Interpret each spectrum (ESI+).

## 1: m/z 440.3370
# MAIN PEAKS (over 15%)
299.2575 [C18H35O3+]
# OTHER PEAKS (up to 15%)
57.0341 [C3H5O+], 57.0703 [C4H9+], 69.0702 [C5H9+], 71.0858 [C5H11+], 81.0699 [C6H9+], 83.0856 [C6H11+], 85.1014 [C6H13+], 90.9766, 95.0855 [C7H11+], 97.1012 [C7H13+], 109.1011 [C8H13+], 111.1168, 123.1168 [C9H15+], 300.2623, 369.2801 [C25H37O2+ (loss of H9NO3)], 387.2899 [C25H39O3+ (loss of 2 H2O + NH3)]
Annotation: Ion C25H46NO5+, likely [M+NH4]+ of C25H42O5; structure open. Estimated probability 0.79. Elutes at 5.6 min.

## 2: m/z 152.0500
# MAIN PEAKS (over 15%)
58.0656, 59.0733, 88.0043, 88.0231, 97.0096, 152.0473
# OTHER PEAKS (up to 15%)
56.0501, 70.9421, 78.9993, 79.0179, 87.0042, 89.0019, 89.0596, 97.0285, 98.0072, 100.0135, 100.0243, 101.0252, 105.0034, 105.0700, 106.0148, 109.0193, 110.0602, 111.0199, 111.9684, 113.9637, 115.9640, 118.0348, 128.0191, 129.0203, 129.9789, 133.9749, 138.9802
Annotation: Low-mass fragments fit 89.0596 C4H9O2+, 58.0656 C3H8N+. Elutes at 5.7 min.

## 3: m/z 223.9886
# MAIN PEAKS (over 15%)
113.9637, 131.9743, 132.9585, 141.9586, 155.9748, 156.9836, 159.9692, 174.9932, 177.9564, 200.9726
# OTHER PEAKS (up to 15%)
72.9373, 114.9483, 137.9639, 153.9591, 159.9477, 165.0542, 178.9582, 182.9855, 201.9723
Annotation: Likely inorganic or metal-containing ion. Estimated probability 0.80. Elutes at 5.7 min.

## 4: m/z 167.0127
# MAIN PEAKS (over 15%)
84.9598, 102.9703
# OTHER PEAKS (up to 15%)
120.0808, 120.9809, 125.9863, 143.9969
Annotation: Likely inorganic or metal-containing ion. Estimated probability 0.80. Elutes at 5.7 min.

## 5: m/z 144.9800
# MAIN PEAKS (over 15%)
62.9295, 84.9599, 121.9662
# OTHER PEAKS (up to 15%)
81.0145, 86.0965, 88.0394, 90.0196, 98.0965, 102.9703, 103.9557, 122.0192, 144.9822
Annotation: Likely inorganic or metal-containing ion. Estimated probability 0.80. Elutes at 5.7 min.

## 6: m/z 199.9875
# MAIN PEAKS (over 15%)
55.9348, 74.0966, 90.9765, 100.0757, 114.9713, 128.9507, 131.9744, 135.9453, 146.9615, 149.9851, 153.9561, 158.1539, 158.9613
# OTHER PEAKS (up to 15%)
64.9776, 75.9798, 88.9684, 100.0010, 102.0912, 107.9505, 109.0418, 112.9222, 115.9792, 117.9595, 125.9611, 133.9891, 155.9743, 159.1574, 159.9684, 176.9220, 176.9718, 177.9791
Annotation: Likely inorganic or metal-containing ion. Estimated probability 0.80. Elutes at 5.7 min.

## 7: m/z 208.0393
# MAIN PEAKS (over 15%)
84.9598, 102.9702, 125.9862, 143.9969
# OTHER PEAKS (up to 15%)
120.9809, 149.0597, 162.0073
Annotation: Probably not a sample metabolite as such: calcium adduct ion, CaC7H10N3O2+. Estimated probability 0.80. Elutes at 5.7 min.

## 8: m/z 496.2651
# MAIN PEAKS (over 15%)
88.0394 [C3H6NO2+], 106.0499 [C3H8NO3+], 155.0105 [C3H8O5P+], 184.0742 [C5H15NO4P+], 311.2579 [C19H35O3+]
# OTHER PEAKS (up to 15%)
60.0448, 69.0702, 81.0702 [C6H9+], 83.0858 [C6H11+], 90.9765, 95.0855, 98.9842 [H4O4P+], 104.1073 [C5H14NO+], 121.1018 [C9H13+], 135.1169 [C10H15+], 173.0221, 185.0782, 237.2229, 312.2597, 324.2544 [C19H34NO3+]
Annotation: A weak lead: LPS 16:1, C22H42NO9P, [M+H]+. Estimated probability 0.53. Elutes at 5.7 min.

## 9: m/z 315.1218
# MAIN PEAKS (over 15%)
105.0335 [C7H5O+ benzoyl], 149.0598 [C9H9O2+ (piece *CCOC(=O)c1ccccc1)]
# OTHER PEAKS (up to 15%)
86.0963, 112.0755, 131.0493 [C9H7O+], 150.0630, 161.0596 [C10H9O2+], 268.9112
Annotation: [M+H]+ of C18H18O5, probably Diethylene glycol dibenzoate, O=C(OCCOCCOC(=O)c1ccccc1)c1ccccc1. Estimated probability 0.82. Elutes at 5.7 min.
Chance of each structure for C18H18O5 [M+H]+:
- Diethylene glycol dibenzoate, O=C(OCCOCCOC(=O)c1ccccc1)c1ccccc1: 0.82
- not listed: 0.18

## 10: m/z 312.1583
# MAIN PEAKS (over 15%)
112.0757 [C6H10NO+], 141.0697 [C11H9+], 169.0648 [C12H9O+], 192.9107, 197.0596 [C13H9O2+], 199.0753 [C13H11O2+], 227.0703 [C14H11O3+ (loss of C5H11N)], 248.8995, 266.9106, 312.1578 [precursor]
# OTHER PEAKS (up to 15%)
69.0701 [C5H9+], 84.0810 [C5H10N+], 84.9598, 86.0963 [C5H12N+], 90.9766, 97.0714, 107.9667, 131.0490 [C9H7O+], 167.0707, 174.9005, 210.9205, 220.9063, 228.0732, 238.9160
Annotation: Tentatively Piperettine, O=C(C=CC=CC=Cc1ccc2c(c1)OCO2)N1CCCCC1 (C19H21NO3, [M+H]+). Class: Benzodioxoles. Estimated probability 0.69. Elutes at 5.8 min.
Chance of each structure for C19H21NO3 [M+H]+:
- Piperettine, O=C(C=CC=CC=Cc1ccc2c(c1)OCO2)N1CCCCC1: 0.69
- not listed: 0.31

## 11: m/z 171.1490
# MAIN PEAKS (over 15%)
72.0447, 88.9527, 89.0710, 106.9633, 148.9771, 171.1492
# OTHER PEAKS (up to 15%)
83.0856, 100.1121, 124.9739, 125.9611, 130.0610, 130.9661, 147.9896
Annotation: Ion C9H19N2O+, likely [M+H]+ of C9H18N2O; structure open. Elutes at 5.8 min.

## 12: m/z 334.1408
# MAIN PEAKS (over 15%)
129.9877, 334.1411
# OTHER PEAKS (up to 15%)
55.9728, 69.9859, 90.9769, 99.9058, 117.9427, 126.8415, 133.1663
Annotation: The ion is C19H21NNaO3+. This ion alone may not settle the call. Elutes at 5.8 min.

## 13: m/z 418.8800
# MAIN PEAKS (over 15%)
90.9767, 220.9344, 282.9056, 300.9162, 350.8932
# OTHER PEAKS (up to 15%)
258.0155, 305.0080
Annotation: Likely inorganic or metal-containing ion. Estimated probability 0.80. Elutes at 5.8 min.

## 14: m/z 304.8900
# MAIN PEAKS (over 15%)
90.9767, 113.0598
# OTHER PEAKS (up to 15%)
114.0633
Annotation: Likely inorganic or metal-containing ion. Estimated probability 0.80. Elutes at 5.9 min.

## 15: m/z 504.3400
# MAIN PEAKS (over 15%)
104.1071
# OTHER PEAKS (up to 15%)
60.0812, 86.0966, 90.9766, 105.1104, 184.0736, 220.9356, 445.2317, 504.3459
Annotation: Low-mass fragments fit 104.1071 C5H14NO+, 86.0966 C5H12N+. Possible markers: 104.1071 (choline). Elutes at 5.9 min.

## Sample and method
Organism or sample type: Homo sapiens
Mass spectrometer: Q Exactive
Preparation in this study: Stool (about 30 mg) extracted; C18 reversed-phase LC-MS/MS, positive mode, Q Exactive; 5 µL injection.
Run details: clinical group: inflammatory bowel disease; method: C18 reversed-phase, positive mode, Q Exactive; material: feces
Data set: SEED - Hyperbaric
